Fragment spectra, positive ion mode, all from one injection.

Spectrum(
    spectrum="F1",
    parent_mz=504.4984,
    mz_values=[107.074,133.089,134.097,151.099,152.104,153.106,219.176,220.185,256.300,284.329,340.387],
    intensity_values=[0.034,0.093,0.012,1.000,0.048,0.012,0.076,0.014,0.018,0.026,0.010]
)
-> Composition C30H66NO4+; not identified further. RT = 585 s

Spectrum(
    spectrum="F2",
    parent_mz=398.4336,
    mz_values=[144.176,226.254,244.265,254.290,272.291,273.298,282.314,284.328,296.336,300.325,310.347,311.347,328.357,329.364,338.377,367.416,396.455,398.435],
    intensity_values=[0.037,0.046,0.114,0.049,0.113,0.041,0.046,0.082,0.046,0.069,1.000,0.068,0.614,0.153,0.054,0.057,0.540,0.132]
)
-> Tentative composition C26H56NO+. This scan alone may not settle the call. RT = 595 s.
Fragment ions: 226.254: C15H32N+ | 244.265: C15H34NO+ | 310.347: C21H44N+ (loss of C5H12O) | 328.357: C21H46NO+ (loss of C5H10) | 398.435: C26H56NO+ (precursor)

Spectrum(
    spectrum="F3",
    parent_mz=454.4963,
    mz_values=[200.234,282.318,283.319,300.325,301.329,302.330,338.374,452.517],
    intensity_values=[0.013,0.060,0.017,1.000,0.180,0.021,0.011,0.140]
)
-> Tentative composition C30H64NO+. RT = 589 s.
Fragment ions: 282.318: C19H40N+ | 300.325: C19H42NO+

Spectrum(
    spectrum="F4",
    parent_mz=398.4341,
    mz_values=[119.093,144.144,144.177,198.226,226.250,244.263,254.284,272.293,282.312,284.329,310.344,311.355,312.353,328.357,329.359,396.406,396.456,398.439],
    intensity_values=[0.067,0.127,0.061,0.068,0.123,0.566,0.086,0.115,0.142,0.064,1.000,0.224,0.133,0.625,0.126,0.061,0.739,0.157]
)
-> Tentative composition C26H56NO+. This scan alone may not settle the call. RT = 593 s

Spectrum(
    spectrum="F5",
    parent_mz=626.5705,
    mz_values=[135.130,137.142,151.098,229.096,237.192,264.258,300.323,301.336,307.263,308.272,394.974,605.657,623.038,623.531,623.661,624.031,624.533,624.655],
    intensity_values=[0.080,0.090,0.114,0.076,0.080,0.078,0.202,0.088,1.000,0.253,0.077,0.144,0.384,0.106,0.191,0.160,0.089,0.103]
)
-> Tentative composition C38H76NO5+. RT = 608 s.
Fragment ions: 151.098: C6H15O4+ | 307.263: C20H35O2+

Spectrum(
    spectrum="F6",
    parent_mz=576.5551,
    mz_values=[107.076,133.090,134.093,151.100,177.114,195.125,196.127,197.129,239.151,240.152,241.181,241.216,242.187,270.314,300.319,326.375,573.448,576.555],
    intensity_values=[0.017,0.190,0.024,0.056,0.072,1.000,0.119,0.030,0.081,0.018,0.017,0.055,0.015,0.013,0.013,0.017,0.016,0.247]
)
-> Ion C34H74NO5+, likely [M+NH4]+ of C34H70O5; structure open. RT = 577 s.
Possible structures for C34H70O5 [M+NH4]+ (probability): CCCCCCCCCCCCCCCCCCCCCCCCCCOCCOCCOCCOCCO (in silico) 15% | CCCCCCCCCCCCCOCCOCCOCCOCCOCCCCCCCCCCCCC 5% | something else 80%
Fragment ions: 195.125: C8H19O5+ | 241.216: C15H29O2+ | 576.555: C34H74NO5+ (precursor)

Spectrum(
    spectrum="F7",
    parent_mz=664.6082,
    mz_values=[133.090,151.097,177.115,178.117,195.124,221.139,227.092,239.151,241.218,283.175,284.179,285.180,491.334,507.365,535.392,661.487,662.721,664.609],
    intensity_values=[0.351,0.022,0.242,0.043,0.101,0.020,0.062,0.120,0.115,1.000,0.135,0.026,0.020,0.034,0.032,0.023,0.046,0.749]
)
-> Tentative composition C38H82NO7+. RT = 569 s.
Fragment ions: 195.124: C8H19O5+ | 239.151: C10H23O6+ | 241.218: C15H29O2+ | 283.175: C12H27O7+ | 664.609: C38H82NO7+ (precursor)

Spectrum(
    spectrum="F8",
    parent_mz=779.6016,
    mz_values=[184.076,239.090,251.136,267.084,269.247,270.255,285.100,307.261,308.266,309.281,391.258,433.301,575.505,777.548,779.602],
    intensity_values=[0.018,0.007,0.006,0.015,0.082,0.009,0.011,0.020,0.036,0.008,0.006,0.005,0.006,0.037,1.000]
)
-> A weak lead: SM 38:2;O2, C43H85N2O6P, [M+Na]+. This scan alone may not settle the call. RT = 588 s.
Fragment ions: 184.076: C12H10NO+ | 251.136: C11H20N2NaO3+ | 269.247: C17H33O2+ | 309.281: C20H37O2+ | 779.602: C43H85N2NaO6P+ (precursor)

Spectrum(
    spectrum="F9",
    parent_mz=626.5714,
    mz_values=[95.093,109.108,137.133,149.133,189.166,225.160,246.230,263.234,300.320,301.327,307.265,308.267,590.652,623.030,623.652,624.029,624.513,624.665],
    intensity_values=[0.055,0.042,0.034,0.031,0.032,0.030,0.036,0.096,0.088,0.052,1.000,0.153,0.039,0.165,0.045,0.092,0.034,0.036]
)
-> Tentative composition C38H76NO5+. RT = 607 s.
Fragment ions: 307.265: C20H35O2+

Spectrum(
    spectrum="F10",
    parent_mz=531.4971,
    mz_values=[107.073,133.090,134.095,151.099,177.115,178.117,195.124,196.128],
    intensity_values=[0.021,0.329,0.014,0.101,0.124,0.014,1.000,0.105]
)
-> Tentative composition C32H67O5+. Another ion of the same compound would help confirm this. RT = 580 s.
Fragment ions: 195.124: C8H19O5+

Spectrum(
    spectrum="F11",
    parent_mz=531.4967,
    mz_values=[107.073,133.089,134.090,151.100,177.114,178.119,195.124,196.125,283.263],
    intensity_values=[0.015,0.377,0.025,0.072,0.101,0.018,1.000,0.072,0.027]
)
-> Tentative composition C32H67O5+. Another ion of the same compound would help confirm this. RT = 581 s.
Fragment ions: 195.124: C8H19O5+

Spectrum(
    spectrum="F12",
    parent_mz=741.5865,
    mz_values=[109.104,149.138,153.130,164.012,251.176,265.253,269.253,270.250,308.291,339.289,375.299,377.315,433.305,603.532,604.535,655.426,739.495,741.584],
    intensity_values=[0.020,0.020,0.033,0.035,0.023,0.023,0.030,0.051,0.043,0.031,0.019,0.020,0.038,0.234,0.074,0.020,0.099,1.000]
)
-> No formula scored well. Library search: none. RT = 596 s

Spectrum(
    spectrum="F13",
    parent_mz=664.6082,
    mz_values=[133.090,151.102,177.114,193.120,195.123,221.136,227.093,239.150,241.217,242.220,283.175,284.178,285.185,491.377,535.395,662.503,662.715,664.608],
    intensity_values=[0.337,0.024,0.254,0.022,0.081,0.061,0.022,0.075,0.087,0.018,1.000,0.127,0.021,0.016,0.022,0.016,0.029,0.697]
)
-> Tentative composition C38H82NO7+. RT = 568 s.
Fragment ions: 195.123: C8H19O5+ | 239.150: C10H23O6+ | 241.217: C15H29O2+ | 283.175: C12H27O7+ | 664.608: C38H82NO7+ (precursor)

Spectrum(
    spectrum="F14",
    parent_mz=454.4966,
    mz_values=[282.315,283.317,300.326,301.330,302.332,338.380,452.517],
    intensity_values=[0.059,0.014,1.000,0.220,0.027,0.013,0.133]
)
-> Tentative composition C30H64NO+. RT = 575 s.
Fragment ions: 300.326: C19H42NO+

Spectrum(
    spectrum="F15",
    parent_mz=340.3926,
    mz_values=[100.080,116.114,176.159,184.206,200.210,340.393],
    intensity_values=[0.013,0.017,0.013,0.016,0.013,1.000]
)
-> Tentative composition C23H50N+. This scan alone may not settle the call. RT = 594 s

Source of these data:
Organism or sample type: Trachymyrmex septentrionalis
Acquired on: impact
Treatment: Trichoderma sp. JKS1884
Extract: dichloromethane-methanol 2:1
Study: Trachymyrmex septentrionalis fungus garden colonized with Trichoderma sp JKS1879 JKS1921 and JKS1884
